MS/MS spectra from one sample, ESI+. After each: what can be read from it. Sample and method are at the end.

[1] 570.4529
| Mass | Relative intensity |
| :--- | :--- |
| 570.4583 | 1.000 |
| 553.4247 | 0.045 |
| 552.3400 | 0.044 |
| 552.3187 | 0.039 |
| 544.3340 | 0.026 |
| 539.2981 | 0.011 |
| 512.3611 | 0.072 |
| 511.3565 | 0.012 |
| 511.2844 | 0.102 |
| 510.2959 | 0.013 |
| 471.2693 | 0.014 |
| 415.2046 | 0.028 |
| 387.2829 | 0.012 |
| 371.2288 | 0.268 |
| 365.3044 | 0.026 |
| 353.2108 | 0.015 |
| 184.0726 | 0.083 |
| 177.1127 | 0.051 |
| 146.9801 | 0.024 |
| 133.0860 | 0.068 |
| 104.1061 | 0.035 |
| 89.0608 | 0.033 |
Losses from the precursor: NH3 to 553.4247. Fragments with one fitting formula: 104.1061 C5H14NO+, 89.0608 C4H9O2+. tR 103 s.

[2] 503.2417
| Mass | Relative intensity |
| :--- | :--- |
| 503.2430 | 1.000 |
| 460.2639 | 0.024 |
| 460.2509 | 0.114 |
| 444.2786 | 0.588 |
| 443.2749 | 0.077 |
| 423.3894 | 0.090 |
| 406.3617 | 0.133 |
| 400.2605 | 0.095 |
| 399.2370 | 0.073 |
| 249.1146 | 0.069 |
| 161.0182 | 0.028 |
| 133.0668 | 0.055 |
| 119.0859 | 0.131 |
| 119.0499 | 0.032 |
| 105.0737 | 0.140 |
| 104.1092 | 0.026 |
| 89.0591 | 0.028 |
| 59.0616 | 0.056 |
Fragments with one fitting formula: 119.0859 C9H11+, 59.0616 C2H7N2+. tR 103 s.

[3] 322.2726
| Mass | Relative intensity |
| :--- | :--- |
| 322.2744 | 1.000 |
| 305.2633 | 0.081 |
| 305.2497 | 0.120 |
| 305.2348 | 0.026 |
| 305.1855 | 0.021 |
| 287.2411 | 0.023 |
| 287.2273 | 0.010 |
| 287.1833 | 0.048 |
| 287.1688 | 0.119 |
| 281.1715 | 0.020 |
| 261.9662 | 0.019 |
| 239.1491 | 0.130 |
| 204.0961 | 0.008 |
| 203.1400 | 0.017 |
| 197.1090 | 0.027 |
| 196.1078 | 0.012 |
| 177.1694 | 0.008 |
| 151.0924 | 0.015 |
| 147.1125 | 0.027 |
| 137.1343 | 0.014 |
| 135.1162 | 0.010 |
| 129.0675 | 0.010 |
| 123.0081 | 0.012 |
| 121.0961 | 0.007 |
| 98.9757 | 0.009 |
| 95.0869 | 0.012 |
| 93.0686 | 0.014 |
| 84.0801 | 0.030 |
Ion formula probably C20H36NO2+. tR 105 s.

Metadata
Source: Rattus norvegicus
Method: RP LC-QTOF
Sex: Male
Time: 14 week of age
Material: plasma
Treatment: untrained control
Strain: low capacity runner (LCR)
Title: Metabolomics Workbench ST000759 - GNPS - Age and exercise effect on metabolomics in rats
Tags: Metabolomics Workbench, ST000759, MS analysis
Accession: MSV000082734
